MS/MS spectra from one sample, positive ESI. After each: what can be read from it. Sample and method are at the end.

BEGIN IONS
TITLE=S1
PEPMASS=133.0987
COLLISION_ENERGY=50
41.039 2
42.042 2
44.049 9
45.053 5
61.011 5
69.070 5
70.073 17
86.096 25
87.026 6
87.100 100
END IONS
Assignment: Low-mass fragments fit 86.096 C5H12N+, 44.049 C2H6N+. Often a marker: 86.096 (leucine or isoleucine immonium); isomers are possible. The spectrum may be mixed. Elutes at 324 s.

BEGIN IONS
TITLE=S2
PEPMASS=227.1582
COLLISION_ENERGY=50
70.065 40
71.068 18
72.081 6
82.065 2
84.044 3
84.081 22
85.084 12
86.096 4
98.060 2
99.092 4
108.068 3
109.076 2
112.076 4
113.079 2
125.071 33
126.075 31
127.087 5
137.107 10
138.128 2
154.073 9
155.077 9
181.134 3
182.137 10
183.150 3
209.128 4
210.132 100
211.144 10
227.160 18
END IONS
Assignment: Composition C11H20N3O2+; not identified further. What was isolated is the M+1 isotope of that ion. Elutes at 325 s.

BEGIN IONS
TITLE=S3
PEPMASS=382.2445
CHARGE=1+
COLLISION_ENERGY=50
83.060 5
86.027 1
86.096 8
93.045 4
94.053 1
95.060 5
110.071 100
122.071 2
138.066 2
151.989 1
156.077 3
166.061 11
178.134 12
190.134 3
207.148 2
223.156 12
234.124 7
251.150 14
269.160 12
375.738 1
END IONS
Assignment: [M+H]+ of C18H31N5O4; a weak lead is CCC(C)C(N)C(=O)NC(Cc1cnc[nH]1)C(=O)NC(CC(C)C)C(=O)O or something close to it. Likely class: Polypeptides. Elutes at 325 s.
Possible structures for C18H31N5O4 [M+H]+ (probability): CC(C)CC(N)C(=O)NC(Cc1cnc[nH]1)C(=O)NC(CC(C)C)C(=O)O, p=0.15; CCC(C)C(NC(=O)C(Cc1cnc[nH]1)NC(=O)C(N)CC(C)C)C(=O)O, p=0.09; CCC(C)C(N)C(=O)NC(Cc1cnc[nH]1)C(=O)NC(CC(C)C)C(=O)O, p=0.05; CCC(C)C(N)C(=O)NC(Cc1cnc[nH]1)C(=O)NC(C(=O)O)C(C)CC, p=0.04; something else, p=0.67
Assigned peaks: 269.160: C12H21N4O3+; 251.150: C12H19N4O2+; 234.124: C12H16N3O2+; 223.156: C11H19N4O+; 178.134: C10H16N3+; 166.061: C7H8N3O2+; 110.071: C5H8N3+; 95.060: C5H7N2+; 86.096: C5H12N+; 83.060: C4H7N2+

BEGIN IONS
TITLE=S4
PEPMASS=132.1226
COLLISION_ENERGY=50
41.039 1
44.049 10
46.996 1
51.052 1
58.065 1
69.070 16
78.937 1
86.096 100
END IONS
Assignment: No annotation. The spectrum may be mixed. Elutes at 325 s.

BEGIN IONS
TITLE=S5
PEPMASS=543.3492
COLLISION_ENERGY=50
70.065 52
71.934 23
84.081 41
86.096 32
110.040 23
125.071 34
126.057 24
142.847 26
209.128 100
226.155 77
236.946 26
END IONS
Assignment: Low-mass fragments fit 125.071 C6H9N2O+, 86.096 C5H12N+, 84.081 C5H10N+, 70.065 C4H8N+. Often a marker: 86.096 (leucine or isoleucine immonium), 84.081 (lysine or pipecolate immonium), 70.065 (proline immonium); isomers are possible. Candidate ion formulas, none certain: C25H47N6O7+ (64% of fragment height). Elutes at 326 s.

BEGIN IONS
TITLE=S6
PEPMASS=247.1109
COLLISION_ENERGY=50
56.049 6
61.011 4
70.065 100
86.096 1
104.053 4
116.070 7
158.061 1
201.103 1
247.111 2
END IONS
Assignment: [M+H]+ of C10H18N2O3S; probably Methionylproline, CSCCC(N)C(=O)N1CCCC1C(=O)O or a near isomer. Elutes at 326 s.
Possible structures for C10H18N2O3S [M+H]+ (probability): Methionylproline, CSCCC(N)C(=O)N1CCCC1C(=O)O, p=0.73; Prolyl-Methionine, CSCCC(NC(=O)C1CCCN1)C(=O)O, p=0.04; something else, p=0.23
Assigned peaks: 247.111: C10H19N2O3S+ precursor; 116.070: C5H10NO2+; 70.065: C4H8N+; 56.049: C3H6N+

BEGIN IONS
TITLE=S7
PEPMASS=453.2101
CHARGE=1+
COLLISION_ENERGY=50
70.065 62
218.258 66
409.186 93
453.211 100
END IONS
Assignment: Composition C19H34KN4O6+; not identified further. This ion alone may not settle the call. Elutes at 326 s.

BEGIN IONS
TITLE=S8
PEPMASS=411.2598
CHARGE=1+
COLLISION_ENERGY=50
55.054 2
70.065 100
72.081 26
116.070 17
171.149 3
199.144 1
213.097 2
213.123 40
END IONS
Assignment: [M+H]+ of C20H34N4O5; a weak lead is CC(C)C(N)C(=O)NC(C(=O)N1CCCC1C(=O)N1CCCC1C(=O)O)C(C)C or something close to it. Likely class: Polypeptides. Elutes at 327 s.
Possible structures for C20H34N4O5 [M+H]+ (probability): CC(C)C(N)C(=O)NC(C(=O)N1CCCC1C(=O)N1CCCC1C(=O)O)C(C)C, p=0.49; something else, p=0.51
Assigned peaks: 213.123: C10H17N2O3+; 116.070: C5H10NO2+; 72.081: C4H10N+; 70.065: C4H8N+

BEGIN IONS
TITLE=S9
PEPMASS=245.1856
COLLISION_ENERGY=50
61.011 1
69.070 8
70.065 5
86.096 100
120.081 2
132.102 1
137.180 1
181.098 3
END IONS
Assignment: [M+H]+ of C12H24N2O3; a weak lead is H-Leu-Ile-OH, CCC(C)C(NC(=O)C(N)CC(C)C)C(=O)O or something close to it. Likely class: Carboxylic acids and derivatives. Elutes at 327 s.
Assigned peaks: 86.096: C5H12N+; 70.065: C4H8N+; 69.070: C5H9+

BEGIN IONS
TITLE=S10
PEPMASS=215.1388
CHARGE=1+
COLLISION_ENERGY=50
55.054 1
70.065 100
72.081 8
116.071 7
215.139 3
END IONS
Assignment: [M+H]+ of C10H18N2O3; probably H-Pro-Val-OH, CC(C)C(NC(=O)C1CCCN1)C(=O)O or a near isomer. Likely class: Carboxylic acids and derivatives. Elutes at 328 s.
Possible structures for C10H18N2O3 [M+H]+ (probability): H-Pro-Val-OH, CC(C)C(NC(=O)C1CCCN1)C(=O)O, p=0.78; something else, p=0.22
Assigned peaks: 215.139: C10H19N2O3+ precursor; 116.071: C5H10NO2+; 72.081: C4H10N+; 70.065: C4H8N+

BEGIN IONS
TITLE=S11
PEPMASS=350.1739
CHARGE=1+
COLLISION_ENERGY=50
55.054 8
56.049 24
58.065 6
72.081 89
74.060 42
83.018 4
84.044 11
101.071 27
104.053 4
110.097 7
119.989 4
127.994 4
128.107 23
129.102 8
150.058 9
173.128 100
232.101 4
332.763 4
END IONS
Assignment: [M+H]+ of C14H27N3O5S; a weak lead is Thr-Val-Met, CSCCC(NC(=O)C(NC(=O)C(N)C(C)O)C(C)C)C(=O)O or something close to it. Elutes at 328 s.
Possible structures for C14H27N3O5S [M+H]+ (probability): Thr-Val-Met, CSCCC(NC(=O)C(NC(=O)C(N)C(C)O)C(C)C)C(=O)O, p=0.68; Val-Thr-Met, CSCCC(NC(=O)C(NC(=O)C(N)C(C)C)C(C)O)C(=O)O, p=0.05; something else, p=0.27
Assigned peaks: 232.101: C10H18NO3S+; 173.128: C8H17N2O2+; 150.058: C5H12NO2S+; 129.102: C6H13N2O+; 128.107: C7H14NO+; 110.097: C7H12N+; 101.071: C4H9N2O+; 84.044: C4H6NO+; 74.060: C3H8NO+; 72.081: C4H10N+; 58.065: C3H8N+; 56.049: C3H6N+; 55.054: C4H7+

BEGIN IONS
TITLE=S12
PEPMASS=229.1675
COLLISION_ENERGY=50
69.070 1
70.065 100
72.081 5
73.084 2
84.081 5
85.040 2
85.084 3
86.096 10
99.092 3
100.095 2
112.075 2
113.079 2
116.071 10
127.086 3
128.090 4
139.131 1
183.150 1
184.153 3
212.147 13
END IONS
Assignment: Low-mass fragments fit 116.071 C5H10NO2+, 86.096 C5H12N+, 70.065 C4H8N+. Often a marker: 70.065 (proline immonium); isomers are possible. The spectrum may be mixed. Elutes at 329 s.

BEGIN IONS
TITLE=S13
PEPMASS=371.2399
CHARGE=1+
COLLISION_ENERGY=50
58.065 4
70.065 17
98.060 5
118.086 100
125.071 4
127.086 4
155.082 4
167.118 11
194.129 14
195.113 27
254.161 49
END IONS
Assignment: Candidate ion formulas, none certain: C16H31N6O4+ (91% of fragment height). Top candidate: [M+H]+ of C16H30N6O4. Assuming C16H31N6O4+: fragments: 254.161 C11H20N5O2+, 195.113 C10H15N2O2+, 194.129 C10H16N3O+, 167.118 C9H15N2O+, 127.086 C6H11N2O+, 125.071 C6H9N2O+, 118.086 C5H12NO2+, 98.060 C5H8NO+, 70.065 C4H8N+, 58.065 C3H8N+. Elutes at 329 s.

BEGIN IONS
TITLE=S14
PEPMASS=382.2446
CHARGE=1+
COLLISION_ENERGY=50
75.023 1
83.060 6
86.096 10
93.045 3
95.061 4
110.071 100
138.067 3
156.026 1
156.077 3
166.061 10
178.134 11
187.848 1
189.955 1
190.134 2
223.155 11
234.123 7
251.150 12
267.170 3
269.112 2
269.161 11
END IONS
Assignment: [M+H]+ of C18H31N5O4; a weak lead is CCC(C)C(N)C(=O)NC(Cc1cnc[nH]1)C(=O)NC(CC(C)C)C(=O)O or something close to it. Elutes at 330 s.
Possible structures for C18H31N5O4 [M+H]+ (probability): CC(C)CC(N)C(=O)NC(Cc1cnc[nH]1)C(=O)NC(CC(C)C)C(=O)O, p=0.15; CCC(C)C(NC(=O)C(Cc1cnc[nH]1)NC(=O)C(N)CC(C)C)C(=O)O, p=0.09; CCC(C)C(N)C(=O)NC(Cc1cnc[nH]1)C(=O)NC(CC(C)C)C(=O)O, p=0.05; CCC(C)C(N)C(=O)NC(Cc1cnc[nH]1)C(=O)NC(C(=O)O)C(C)CC, p=0.04; something else, p=0.67
Assigned peaks: 269.161: C12H21N4O3+; 251.150: C12H19N4O2+; 234.123: C12H16N3O2+; 223.155: C11H19N4O+; 178.134: C10H16N3+; 166.061: C7H8N3O2+; 110.071: C5H8N3+; 95.061: C5H7N2+; 86.096: C5H12N+; 83.060: C4H7N2+

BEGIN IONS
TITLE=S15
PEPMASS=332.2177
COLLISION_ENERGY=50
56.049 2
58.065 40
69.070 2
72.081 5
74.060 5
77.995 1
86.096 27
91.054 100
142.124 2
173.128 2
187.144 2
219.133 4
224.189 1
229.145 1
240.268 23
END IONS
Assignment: Ion C15H30N3O5+, likely [M+H]+ of C15H29N3O5; structure open. This scan alone may not settle the call. The spectrum may be mixed. Elutes at 330 s.
Possible structures for C15H29N3O5 [M+H]+ (probability): Ile-Thr-Val, CCC(C)C(N)C(=O)NC(C(=O)NC(C(=O)O)C(C)C)C(C)O, p=0.45; Leu-Thr-Val, CC(C)CC(N)C(=O)NC(C(=O)NC(C(=O)O)C(C)C)C(C)O, p=0.07; something else, p=0.48
Assigned peaks: 219.133: C9H19N2O4+; 91.054: C7H7+; 86.096: C5H12N+; 74.060: C3H8NO+; 72.081: C4H10N+; 58.065: C3H8N+

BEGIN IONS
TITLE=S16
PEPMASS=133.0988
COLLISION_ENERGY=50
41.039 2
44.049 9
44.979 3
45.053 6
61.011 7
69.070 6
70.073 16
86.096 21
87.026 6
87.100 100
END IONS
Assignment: Low-mass fragments fit 86.096 C5H12N+, 69.070 C5H9+, 44.049 C2H6N+. Often a marker: 86.096 (leucine or isoleucine immonium); isomers are possible. The spectrum may be mixed. Elutes at 330 s.

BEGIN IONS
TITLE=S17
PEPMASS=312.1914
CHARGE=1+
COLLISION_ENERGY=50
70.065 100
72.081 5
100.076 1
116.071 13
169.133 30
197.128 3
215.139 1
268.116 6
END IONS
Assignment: [M+H]+ of C15H25N3O4; a weak lead is Pro-Val-Pro, CC(C)C(NC(=O)C1CCCN1)C(=O)N1CCCC1C(=O)O or something close to it. Elutes at 330 s.
Possible structures for C15H25N3O4 [M+H]+ (probability): Pro-Val-Pro, CC(C)C(NC(=O)C1CCCN1)C(=O)N1CCCC1C(=O)O, p=0.64; Val-pro-pro, CC(C)C(N)C(=O)N1CCCC1C(=O)N1CCCC1C(=O)O, p=0.06; something else, p=0.30
Assigned peaks: 169.133: C9H17N2O+; 116.071: C5H10NO2+; 72.081: C4H10N+; 70.065: C4H8N+

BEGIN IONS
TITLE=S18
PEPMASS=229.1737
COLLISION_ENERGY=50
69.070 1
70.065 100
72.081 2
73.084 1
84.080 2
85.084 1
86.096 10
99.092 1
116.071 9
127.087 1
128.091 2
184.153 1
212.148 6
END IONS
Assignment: Composition C11H22N3O2+; not identified further. What was isolated is the M+1 isotope of that ion. The spectrum may be mixed. Elutes at 331 s.

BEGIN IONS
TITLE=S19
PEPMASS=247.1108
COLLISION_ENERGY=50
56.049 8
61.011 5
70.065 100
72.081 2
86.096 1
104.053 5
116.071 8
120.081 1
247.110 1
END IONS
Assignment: [M+H]+ of C10H18N2O3S; probably Methionylproline, CSCCC(N)C(=O)N1CCCC1C(=O)O or a near isomer. Elutes at 331 s.
Possible structures for C10H18N2O3S [M+H]+ (probability): Methionylproline, CSCCC(N)C(=O)N1CCCC1C(=O)O, p=0.73; Prolyl-Methionine, CSCCC(NC(=O)C1CCCN1)C(=O)O, p=0.04; something else, p=0.23
Assigned peaks: 247.110: C10H19N2O3S+ precursor; 116.071: C5H10NO2+; 104.053: C4H10NS+; 70.065: C4H8N+; 61.011: C2H5S+; 56.049: C3H6N+

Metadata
Organism or sample type: Escherichia coli
MS platform: Thermo Orbitrap Exploris 240
This injection: strain: clinical isolate; dose: 4x MIC; time: 2 h; material: culture supernatant; sample source: E coli bacteria medium supernatant; treatment: 4MIC CZA - 0MIC TGC
Project: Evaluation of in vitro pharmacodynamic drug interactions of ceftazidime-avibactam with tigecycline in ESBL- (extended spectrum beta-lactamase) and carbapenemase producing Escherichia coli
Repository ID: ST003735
